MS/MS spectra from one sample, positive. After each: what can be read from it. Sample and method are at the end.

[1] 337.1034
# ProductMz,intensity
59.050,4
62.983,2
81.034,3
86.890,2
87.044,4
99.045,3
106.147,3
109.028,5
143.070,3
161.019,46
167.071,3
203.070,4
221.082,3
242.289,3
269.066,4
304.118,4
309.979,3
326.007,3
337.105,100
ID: Best ion formula, uncertain: C18H18NaO5+. This scan alone may not settle the call. Elutes at 0.5 min.

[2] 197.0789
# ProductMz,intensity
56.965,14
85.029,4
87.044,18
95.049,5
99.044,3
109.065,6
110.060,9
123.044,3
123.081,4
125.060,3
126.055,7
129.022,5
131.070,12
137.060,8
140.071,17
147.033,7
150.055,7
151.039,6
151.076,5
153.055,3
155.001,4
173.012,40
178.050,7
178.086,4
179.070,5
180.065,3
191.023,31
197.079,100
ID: Best ion formula, uncertain: C8H14NaO4+. This scan alone may not settle the call. Elutes at 0.5 min.

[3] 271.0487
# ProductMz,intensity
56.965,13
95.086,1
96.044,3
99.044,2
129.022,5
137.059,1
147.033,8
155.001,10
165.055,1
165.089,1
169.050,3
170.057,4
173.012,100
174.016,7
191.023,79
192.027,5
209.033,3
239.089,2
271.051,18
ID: Reads as metal adduct ion. Elutes at 0.5 min.

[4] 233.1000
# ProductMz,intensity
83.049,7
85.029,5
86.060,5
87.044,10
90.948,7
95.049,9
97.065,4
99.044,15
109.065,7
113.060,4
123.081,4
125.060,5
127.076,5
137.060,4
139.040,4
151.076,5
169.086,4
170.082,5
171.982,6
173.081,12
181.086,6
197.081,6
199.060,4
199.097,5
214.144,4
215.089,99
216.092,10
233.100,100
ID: Best ion formula, uncertain: C8H18NaO6+. Elutes at 0.5 min.
Fragment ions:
  83.049 = C5H7O+
  85.029 = C4H5O2+
  87.044 = C4H7O2+
  95.049 = C6H7O+
  97.065 = C6H9O+
  99.044 = C5H7O2+
  109.065 = C7H9O+
  113.060 = C6H9O2+
  125.060 = C7H9O2+
  127.076 = C7H11O2+
  137.060 = C8H9O2+ (loss of H9NaO4)
  173.081 = C8H13O4+ (loss of H5NaO2)
  215.089 = C8H16NaO5+ (loss of H2O)
  233.100 = precursor

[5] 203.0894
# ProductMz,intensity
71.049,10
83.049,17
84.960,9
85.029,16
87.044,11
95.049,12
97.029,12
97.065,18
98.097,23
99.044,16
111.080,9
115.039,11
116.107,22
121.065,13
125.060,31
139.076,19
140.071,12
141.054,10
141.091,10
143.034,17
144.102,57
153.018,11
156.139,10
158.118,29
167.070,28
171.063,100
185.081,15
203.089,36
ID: The ion is C7H16NaO5+. This scan alone may not settle the call. Elutes at 0.5 min.

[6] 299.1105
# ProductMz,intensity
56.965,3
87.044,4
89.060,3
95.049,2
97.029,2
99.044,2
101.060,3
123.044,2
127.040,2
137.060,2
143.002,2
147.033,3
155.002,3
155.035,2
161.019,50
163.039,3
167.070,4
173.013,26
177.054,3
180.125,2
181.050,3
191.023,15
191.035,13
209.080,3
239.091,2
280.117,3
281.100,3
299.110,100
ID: Best ion formula, uncertain: C12H20NaO7+. This ion alone may not settle the call. Elutes at 0.5 min.

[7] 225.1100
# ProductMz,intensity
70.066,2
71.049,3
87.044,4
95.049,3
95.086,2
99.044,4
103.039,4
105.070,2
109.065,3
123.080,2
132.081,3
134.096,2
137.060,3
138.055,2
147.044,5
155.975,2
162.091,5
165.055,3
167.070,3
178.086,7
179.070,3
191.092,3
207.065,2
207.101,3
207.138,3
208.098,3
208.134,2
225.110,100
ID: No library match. No confident formula. Losses from the precursor: H2O to 207.101. By mass alone: 134.096 C9H12N+, 132.081 C9H10N+, 103.039 C4H7O3+, 95.086 C7H11+, 87.044 C4H7O2+, 70.066 C4H8N+. Commonly read as 70.066 (proline immonium), though other structures fit. Elutes at 0.5 min.

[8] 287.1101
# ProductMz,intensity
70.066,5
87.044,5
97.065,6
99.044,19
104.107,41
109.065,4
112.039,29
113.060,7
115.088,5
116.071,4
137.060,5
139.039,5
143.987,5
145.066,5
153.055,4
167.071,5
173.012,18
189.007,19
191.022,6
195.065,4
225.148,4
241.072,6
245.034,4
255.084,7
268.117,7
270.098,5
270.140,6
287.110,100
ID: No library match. No confident formula. Losses from the precursor: CH4O to 255.084. By mass alone: 116.071 C5H10NO2+, 112.039 C5H6NO2+, 104.107 C5H14NO+, 87.044 C4H7O2+, 70.066 C4H8N+. Commonly read as 104.107 (choline), though other structures fit. Elutes at 0.5 min.

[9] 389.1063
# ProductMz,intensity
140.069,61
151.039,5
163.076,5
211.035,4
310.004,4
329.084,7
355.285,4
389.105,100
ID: Best ion formula, uncertain: C14H22NaO11+. This ion alone may not settle the call. Elutes at 0.5 min.

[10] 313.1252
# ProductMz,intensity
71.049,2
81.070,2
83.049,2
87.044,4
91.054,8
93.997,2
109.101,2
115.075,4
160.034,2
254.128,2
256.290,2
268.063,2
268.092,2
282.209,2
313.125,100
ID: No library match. Ranked ion formulas (unconfirmed): C19H21O2S+ (score 0.43, explains 68%); C13H22NaO7+ (score 0.09, explains 68%). By mass alone: 109.101 C8H13+, 91.054 C7H7+, 87.044 C4H7O2+, 81.070 C6H9+. Commonly read as 91.054 (benzyl or tropylium), though other structures fit. Elutes at 0.5 min.

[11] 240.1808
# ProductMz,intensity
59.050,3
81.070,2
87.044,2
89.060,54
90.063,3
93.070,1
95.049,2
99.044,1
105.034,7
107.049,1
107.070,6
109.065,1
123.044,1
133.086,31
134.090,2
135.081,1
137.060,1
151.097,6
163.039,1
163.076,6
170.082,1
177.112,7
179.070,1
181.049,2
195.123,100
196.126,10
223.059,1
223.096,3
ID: [M+NH4]+ of C10H22O5, probably 3,6,9,12-Tetraoxatetradecan-1-ol, CCOCCOCCOCCOCCO. Likely class: Organooxygen compounds. Elutes at 0.5 min.
Fragment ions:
  89.060 = C4H9O2+
  107.070 = C4H11O3+ (*OCCOCCO)
  151.097 = C6H15O4+ (*OCCOCCOCCO)
  177.112 = C8H17O4+ (loss of C2H9NO)
  195.123 = C8H19O5+ (loss of C2H7N)
Ranked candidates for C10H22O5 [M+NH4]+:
  72% 3,6,9,12-Tetraoxatetradecan-1-ol, CCOCCOCCOCCOCCO
  28% none of these

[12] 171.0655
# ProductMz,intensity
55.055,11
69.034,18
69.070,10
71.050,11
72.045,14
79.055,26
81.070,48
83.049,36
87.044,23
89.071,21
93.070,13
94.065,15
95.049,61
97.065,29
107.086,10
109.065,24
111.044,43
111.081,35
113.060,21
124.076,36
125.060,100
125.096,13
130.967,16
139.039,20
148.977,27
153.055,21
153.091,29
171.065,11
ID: Ion C8H11O4+, likely [M+H]+ of C8H10O4; structure open. Elutes at 0.5 min.
Fragment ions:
  55.055 = C4H7+
  69.034 = C4H5O+
  69.070 = C5H9+
  71.050 = C4H7O+
  79.055 = C6H7+ (loss of C2H4O4)
  81.070 = C6H9+ (loss of C2H2O4)
  83.049 = C5H7O+ (loss of C3H4O3)
  87.044 = C4H7O2+ (loss of C4H4O2)
  93.070 = C7H9+ (loss of CH2O4)
  95.049 = C6H7O+ (loss of C2H4O3)
  97.065 = C6H9O+ (loss of C2H2O3)
  109.065 = C7H9O+ (loss of CH2O3)
  111.044 = C6H7O2+ (loss of C2H4O2)
  113.060 = C6H9O2+ (loss of C2H2O2)
  125.060 = C7H9O2+ (loss of CH2O2)
  139.039 = C7H7O3+ (loss of CH4O)
  153.055 = C8H9O3+ (loss of H2O)
  171.065 = precursor

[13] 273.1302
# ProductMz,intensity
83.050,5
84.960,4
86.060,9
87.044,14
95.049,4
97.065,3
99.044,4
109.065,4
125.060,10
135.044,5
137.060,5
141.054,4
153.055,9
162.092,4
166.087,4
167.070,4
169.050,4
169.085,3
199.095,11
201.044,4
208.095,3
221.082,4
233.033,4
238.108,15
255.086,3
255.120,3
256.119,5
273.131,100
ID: Best ion formula, uncertain: C11H22NaO6+. This ion alone may not settle the call. Elutes at 0.5 min.
Fragment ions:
  83.050 = C5H7O+
  87.044 = C4H7O2+
  95.049 = C6H7O+
  97.065 = C6H9O+
  99.044 = C5H7O2+
  109.065 = C7H9O+
  125.060 = C7H9O2+
  135.044 = C8H7O2+
  137.060 = C8H9O2+
  141.054 = C7H9O3+
  153.055 = C8H9O3+
  167.070 = C9H11O3+
  199.095 = C8H16NaO4+ (loss of C3H6O2)
  255.120 = C11H20NaO5+ (loss of H2O)
  273.131 = precursor

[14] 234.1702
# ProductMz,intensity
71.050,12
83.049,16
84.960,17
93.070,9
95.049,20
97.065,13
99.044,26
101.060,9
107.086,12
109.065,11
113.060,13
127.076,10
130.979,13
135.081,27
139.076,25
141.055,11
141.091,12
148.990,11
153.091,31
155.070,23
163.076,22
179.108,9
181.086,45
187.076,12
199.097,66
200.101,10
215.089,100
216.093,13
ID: Ion C11H24NO4+, likely [M+NH4]+ of C11H20O4; structure open. Elutes at 0.5 min.

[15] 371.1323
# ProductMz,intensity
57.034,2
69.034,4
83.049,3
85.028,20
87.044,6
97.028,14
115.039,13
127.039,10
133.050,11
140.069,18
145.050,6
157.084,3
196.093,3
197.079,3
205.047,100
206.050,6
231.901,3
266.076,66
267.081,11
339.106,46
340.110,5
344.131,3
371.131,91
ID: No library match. No confident formula. Losses from the precursor: CH4O to 339.106. By mass alone: 115.039 C5H7O3+, 87.044 C4H7O2+, 85.028 C4H5O2+. Elutes at 0.5 min.

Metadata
Organism: Homo sapiens
Acquired on: Q Exactive
Extract: ethanol-water (9:1)
Method: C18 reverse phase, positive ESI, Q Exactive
Material: arm skin swab
Accession: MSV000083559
